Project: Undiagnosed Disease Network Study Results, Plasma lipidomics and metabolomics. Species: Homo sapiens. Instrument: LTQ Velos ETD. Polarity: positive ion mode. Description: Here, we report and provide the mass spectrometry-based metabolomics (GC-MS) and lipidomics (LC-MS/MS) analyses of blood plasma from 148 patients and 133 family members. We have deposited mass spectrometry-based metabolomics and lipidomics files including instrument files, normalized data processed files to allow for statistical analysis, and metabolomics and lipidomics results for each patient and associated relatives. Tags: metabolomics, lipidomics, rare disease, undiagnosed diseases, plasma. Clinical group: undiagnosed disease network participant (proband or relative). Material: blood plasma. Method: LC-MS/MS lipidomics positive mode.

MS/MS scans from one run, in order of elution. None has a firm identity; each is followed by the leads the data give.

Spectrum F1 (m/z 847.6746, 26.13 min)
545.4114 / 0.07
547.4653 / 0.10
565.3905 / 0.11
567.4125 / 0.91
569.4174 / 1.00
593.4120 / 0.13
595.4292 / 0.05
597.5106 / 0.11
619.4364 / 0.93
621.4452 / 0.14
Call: Best ion formula, uncertain: C53H92NaO6+. Another ion of the same compound would help confirm this.

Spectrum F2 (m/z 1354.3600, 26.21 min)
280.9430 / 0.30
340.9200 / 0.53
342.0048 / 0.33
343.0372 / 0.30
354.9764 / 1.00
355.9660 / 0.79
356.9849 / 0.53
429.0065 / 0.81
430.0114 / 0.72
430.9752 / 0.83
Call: Likely siloxane background ion. This scan alone may not settle the call. Confidence 0.93.

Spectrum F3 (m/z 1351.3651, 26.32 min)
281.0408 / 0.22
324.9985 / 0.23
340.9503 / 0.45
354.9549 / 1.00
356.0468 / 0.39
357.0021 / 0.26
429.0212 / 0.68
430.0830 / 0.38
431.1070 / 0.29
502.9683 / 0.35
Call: Likely siloxane background ion. This scan alone may not settle the call. Confidence 0.93.

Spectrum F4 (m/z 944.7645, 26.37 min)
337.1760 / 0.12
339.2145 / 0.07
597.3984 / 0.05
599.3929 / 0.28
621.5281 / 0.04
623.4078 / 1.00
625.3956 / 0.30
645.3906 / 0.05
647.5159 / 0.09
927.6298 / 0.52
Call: Best ion formula, uncertain: C61H102NO6+. Some main peaks are unassigned, so the spectrum may be mixed.

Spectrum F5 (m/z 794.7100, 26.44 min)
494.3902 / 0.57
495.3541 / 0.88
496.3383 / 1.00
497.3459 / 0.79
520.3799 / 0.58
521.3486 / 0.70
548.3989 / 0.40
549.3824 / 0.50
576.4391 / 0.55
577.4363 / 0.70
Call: Best ion formula, uncertain: C49H94NO6+. What was isolated is the M+2 isotope of that ion.

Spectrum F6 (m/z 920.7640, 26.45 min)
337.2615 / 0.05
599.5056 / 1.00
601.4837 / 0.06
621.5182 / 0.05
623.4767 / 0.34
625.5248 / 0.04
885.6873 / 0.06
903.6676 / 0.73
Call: Best ion formula, uncertain: C59H102NO6+. This scan alone may not settle the call. Some main peaks are unassigned, so the spectrum may be mixed.

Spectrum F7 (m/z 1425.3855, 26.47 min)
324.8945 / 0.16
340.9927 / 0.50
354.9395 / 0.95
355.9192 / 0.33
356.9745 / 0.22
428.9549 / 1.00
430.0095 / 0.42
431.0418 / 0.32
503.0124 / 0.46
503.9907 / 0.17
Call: Likely siloxane background ion. This scan alone may not settle the call. Confidence 0.93.

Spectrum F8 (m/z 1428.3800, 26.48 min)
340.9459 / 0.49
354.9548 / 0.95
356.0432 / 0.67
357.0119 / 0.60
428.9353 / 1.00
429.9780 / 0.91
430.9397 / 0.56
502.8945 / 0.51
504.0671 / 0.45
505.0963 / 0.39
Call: Likely siloxane background ion. This scan alone may not settle the call. Confidence 0.93.

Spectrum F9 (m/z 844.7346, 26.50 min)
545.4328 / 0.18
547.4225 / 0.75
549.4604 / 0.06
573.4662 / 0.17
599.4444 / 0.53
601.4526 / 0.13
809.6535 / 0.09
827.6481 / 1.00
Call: Ion formula C53H98NO6+; adduct and structure open. This scan alone may not settle the call. Some main peaks are unassigned, so the spectrum may be mixed.

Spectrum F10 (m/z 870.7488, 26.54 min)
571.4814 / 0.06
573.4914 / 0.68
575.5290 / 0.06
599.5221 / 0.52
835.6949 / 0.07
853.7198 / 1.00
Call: Ion formula C55H100NO6+; adduct and structure open.

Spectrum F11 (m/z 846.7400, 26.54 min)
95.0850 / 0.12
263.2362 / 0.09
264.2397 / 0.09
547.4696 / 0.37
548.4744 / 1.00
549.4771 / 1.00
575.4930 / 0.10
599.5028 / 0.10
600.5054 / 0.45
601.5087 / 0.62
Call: Ion formula C53H98NO6+; adduct and structure open. What was isolated is the M+2 isotope of that ion.

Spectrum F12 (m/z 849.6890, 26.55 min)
263.2362 / 0.02 <C18H31O+>
547.4710 / 0.15 <C35H63O4+>
548.4752 / 0.02
567.4382 / 0.02
569.4523 / 0.17 <C35H62NaO4+>
570.4560 / 0.02
571.4685 / 0.02
599.5024 / 0.08 <C39H67O4+>
621.4836 / 0.10 <C39H66NaO4+>
849.6924 / 1.00 <C53H94NaO6+ (precursor)>
Call: Best ion formula, uncertain: C53H94NaO6+.

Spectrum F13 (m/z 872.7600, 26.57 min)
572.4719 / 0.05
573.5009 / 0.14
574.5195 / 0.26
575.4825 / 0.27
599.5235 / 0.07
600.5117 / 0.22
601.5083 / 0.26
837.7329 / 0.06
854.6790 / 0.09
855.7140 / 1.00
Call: Best ion formula, uncertain: C55H100NO6+. What was isolated is the M+2 isotope of that ion.

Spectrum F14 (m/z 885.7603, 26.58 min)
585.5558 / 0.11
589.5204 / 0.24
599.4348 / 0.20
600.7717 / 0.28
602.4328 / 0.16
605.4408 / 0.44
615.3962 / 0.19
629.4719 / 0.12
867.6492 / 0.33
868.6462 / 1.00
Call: Best ion formula, uncertain: C55H101N2O6+. Another ion of the same compound would help confirm this.

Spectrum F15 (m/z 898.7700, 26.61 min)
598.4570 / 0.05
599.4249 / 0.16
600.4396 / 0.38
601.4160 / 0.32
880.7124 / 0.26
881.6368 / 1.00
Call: Best ion formula, uncertain: C57H102NO6+. What was isolated is the M+2 isotope of that ion.
